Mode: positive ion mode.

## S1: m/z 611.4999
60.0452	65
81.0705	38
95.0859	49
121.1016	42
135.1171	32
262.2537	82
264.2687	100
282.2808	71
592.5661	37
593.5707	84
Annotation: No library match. Formula: undetermined. Low-mass fragments fit 135.1171 C10H15+, 121.1016 C9H13+, 95.0859 C7H11+, 81.0705 C6H9+, 60.0452 C2H6NO+. Observed at 13.8 min.

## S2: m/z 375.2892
57.0706	59	C4H9+
71.0863	45	C5H11+
81.0707	46	C6H9+
83.0862	39	C6H11+
95.0864	40	C7H11+
109.1016	41	C8H13+
121.1011	40	C9H13+
315.1940	54
335.1645	100
357.2766	61
Annotation: The ion is C24H39O3+. Observed at 13.8 min.

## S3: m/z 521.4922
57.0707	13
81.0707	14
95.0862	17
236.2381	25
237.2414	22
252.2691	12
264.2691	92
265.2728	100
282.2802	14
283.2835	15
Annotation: Ion formula probably C34H65O3+. Another ion of the same compound would help confirm this. Much of the strong signal is not assigned to this ion. Observed at 13.8 min.

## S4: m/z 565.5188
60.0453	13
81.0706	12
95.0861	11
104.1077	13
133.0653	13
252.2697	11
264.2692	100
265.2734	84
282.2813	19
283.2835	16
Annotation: Ion formula probably C36H69O4+. Much of the strong signal is not assigned to this ion. Observed at 13.8 min.

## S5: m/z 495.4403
57.0708	80	C4H9+
69.0707	42	C5H9+
71.0863	62	C5H11+
81.0708	46	C6H9+
83.0864	41	C6H11+
85.1020	40	C6H13+
95.0862	69	C7H11+
97.1018	43	C7H13+
109.1018	58	C8H13+
155.0109	100
Annotation: The ion is C31H59O4+. Likely class: Glycerolipids. Observed at 13.8 min.

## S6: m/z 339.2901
57.0707	84	C4H9+
67.0551	50	C5H7+
69.0707	85	C5H9+
71.0863	53	C5H11+
81.0706	97	C6H9+
83.0863	100	C6H11+
95.0862	90	C7H11+
97.1018	91	C7H13+
109.1018	50	C8H13+
304.3091	58
Annotation: A weak lead: MG 18:1, C21H40O4, [M+H-H2O]+. This scan alone may not settle the call. Observed at 13.8 min.

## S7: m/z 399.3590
57.0708	7	C4H9+
69.0707	6	C5H9+
81.0706	7	C6H9+
95.0862	6	C7H11+
97.0655	8	C6H9O+
109.0657	7	C7H9O+
109.1019	10	C8H13+
145.0611	15	C5H9N2O3+
266.2486	9	C17H32NO+
296.2961	100	C19H38NO+
Annotation: [M+H]+ of C23H46N2O3; a weak lead is pendecamaine, CCCCCCCCCCCCCCCC(=O)NCCC[N+](C)(C)CC(=O)[O-] or something close to it. This scan alone may not settle the call. Observed at 13.8 min.
Chance of each structure for C23H46N2O3 [M+H]+: 0.69 pendecamaine, CCCCCCCCCCCCCCCC(=O)NCCC[N+](C)(C)CC(=O)[O-]; 0.31 something else

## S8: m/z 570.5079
60.0452	32	C2H6NO+
81.0706	13	C6H9+
95.0862	14	C7H11+
184.0739	19	C9H12O4+•
266.2848	44	C18H36N+
268.2639	19	C17H34NO+
284.2957	76	C18H38NO+
326.3063	13	C20H40NO2+
534.5263	46
552.5367	100
Annotation: Ion formula probably C34H68NO5+. Another ion of the same compound would help confirm this. Observed at 13.8 min.

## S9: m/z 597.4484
60.0453	13
81.0707	17	C6H9+
95.0866	15	C7H11+
109.1017	13	C8H13+
256.2640	11
264.2697	12
317.2468	14	C19H34NaO2+
318.2170	24
578.5873	19
597.4543	100	C36H62NaO5+ (precursor)
Annotation: Ion formula probably C36H62NaO5+. Another ion of the same compound would help confirm this. Observed at 13.9 min.

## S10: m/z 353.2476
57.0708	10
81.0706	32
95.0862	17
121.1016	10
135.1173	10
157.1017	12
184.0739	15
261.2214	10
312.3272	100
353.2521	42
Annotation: Ion formula probably C24H33O2+. Another ion of the same compound would help confirm this. Observed at 13.9 min.

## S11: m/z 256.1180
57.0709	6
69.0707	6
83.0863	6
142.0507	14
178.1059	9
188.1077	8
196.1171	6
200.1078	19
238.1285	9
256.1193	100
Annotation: Ion formula probably C12H18NO5+. Another ion of the same compound would help confirm this. Observed at 13.9 min.

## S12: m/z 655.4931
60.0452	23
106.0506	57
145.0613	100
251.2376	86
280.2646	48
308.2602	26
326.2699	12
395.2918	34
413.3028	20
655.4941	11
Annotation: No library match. Formula: undetermined. Low-mass fragments fit 145.0613 C5H9N2O3+, 106.0506 C3H8NO3+, 60.0452 C2H6NO+. Observed at 13.9 min.

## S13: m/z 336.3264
67.0551	31	C5H7+
69.0706	39	C5H9+
81.0707	49	C6H9+
83.0863	31	C6H11+
95.0862	61	C7H11+
109.1017	36	C8H13+
238.2176	64	C15H28NO+ loss of C7H14
276.1024	43
277.1342	100
291.2334	43
Annotation: Ion formula probably C22H42NO+. This scan alone may not settle the call. Observed at 13.9 min.

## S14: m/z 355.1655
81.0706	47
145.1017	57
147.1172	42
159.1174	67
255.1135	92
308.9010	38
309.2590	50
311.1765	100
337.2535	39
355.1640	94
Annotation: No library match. Tentative formulas, best first: C20H23N2O4+, score 0.28. Mass differences fit CO2 to 311.1765. Low-mass fragments fit 159.1174 C12H15+, 147.1172 C11H15+, 145.1017 C11H13+, 81.0706 C6H9+. Observed at 13.9 min.

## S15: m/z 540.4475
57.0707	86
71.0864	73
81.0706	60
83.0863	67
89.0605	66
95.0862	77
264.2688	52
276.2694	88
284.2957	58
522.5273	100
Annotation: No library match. Formula: undetermined. Low-mass fragments fit 95.0862 C7H11+, 89.0605 C4H9O2+, 83.0863 C6H11+, 81.0706 C6H9+, 71.0864 C5H11+, 57.0707 C4H9+. Observed at 13.9 min.

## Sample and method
Source given for the study: cereal vinegar sediment (food)
Mass spectrometer: Q Exactive HF-X
Preparation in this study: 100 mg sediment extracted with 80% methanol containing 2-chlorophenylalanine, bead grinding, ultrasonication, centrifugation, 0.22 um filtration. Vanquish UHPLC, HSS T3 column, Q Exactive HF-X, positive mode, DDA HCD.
Sample metadata: method: positive mode, HSS T3, Q Exactive HF-X; extract: 80% methanol; material: cereal vinegar sediment
Dataset: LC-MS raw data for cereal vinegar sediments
